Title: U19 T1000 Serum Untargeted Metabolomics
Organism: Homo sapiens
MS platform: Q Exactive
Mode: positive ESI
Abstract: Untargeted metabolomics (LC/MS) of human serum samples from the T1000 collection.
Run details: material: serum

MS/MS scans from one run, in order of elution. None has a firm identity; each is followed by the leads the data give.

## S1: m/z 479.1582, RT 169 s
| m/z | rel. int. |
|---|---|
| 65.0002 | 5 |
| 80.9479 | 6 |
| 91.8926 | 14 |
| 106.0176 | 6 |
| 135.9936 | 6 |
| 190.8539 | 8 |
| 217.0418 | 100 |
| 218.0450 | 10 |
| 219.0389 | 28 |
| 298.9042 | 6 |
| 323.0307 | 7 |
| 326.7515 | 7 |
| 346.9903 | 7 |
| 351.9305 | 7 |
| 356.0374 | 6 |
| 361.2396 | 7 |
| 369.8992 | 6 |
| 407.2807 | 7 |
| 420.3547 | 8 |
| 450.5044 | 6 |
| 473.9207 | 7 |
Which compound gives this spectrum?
Ranked ion formulas (unconfirmed): C22H28N2O8P+ (score 0.08, explains 33%). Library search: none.

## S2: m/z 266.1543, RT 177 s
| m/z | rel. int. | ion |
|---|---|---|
| 153.0704 | 4 |  |
| 191.0860 | 21 | C15H11+ (C3H9NO lost) |
| 205.1017 | 6 | C16H13+ (C2H7NO lost) |
| 215.0858 | 9 |  |
| 216.0937 | 40 | C17H12+• |
| 217.0969 | 8 |  |
| 229.1008 | 5 |  |
| 231.1172 | 100 | C18H15+ (H2O + NH3 lost) |
| 232.1208 | 20 |  |
| 248.1438 | 43 | C18H18N+ (H2O lost) |
| 249.1469 | 8 |  |
Annotation?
Tentatively NCCC=C1c2ccccc2CC(O)c2ccccc21 or a related isomer (C18H19NO, [M+H]+). Class: Dibenzocycloheptenes. Estimated probability 0.52.
Ranked candidates for C18H19NO [M+H]+: NCCC=C1c2ccccc2CC(O)c2ccccc21 (40%); CC(CN)C1(O)c2ccccc2C=Cc2ccccc21 (4%); NCCCC1(O)c2ccccc2C=Cc2ccccc21 (in silico) (4%); other (52%)

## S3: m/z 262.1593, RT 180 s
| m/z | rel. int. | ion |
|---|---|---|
| 57.0340 | 2 |  |
| 70.0655 | 18 | C4H8N+ (C15H12 lost) |
| 80.9481 | 6 |  |
| 90.9767 | 8 |  |
| 91.8913 | 2 |  |
| 99.0806 | 5 |  |
| 113.0600 | 4 |  |
| 115.0546 | 4 | C9H7+ (C10H13N lost) |
| 127.0756 | 2 |  |
| 139.0983 | 2 |  |
| 153.0701 | 5 | C12H9+ (C7H11N lost) |
| 191.0860 | 25 | C15H11+ (C4H9N lost) |
| 192.0891 | 3 |  |
| 205.1017 | 7 | C16H13+ (C3H7N lost) |
| 206.1048 | 2 |  |
| 215.0857 | 3 |  |
| 216.0938 | 35 | C17H12+• |
| 217.0969 | 7 |  |
| 229.1019 | 5 |  |
| 231.1171 | 60 | C18H15+ (CH5N lost) |
| 232.1204 | 14 |  |
| 233.1333 | 2 |  |
| 262.1595 | 100 | C19H20N+ precursor |
Best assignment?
Tentatively Norcyclobenzaprine, CNCCC=C1c2ccccc2C=Cc2ccccc21 or a related isomer (C19H19N, [M+H]+). Class: Dibenzocycloheptenes. Estimated probability 0.66.
Ranked candidates for C19H19N [M+H]+: Norcyclobenzaprine, CNCCC=C1c2ccccc2C=Cc2ccccc21 (24%); CNCCC=C1C=c2ccccc2=Cc2ccccc21 (10%); CNCC=CC12CC(c3ccccc31)c1ccccc12 (6%); other (60%)
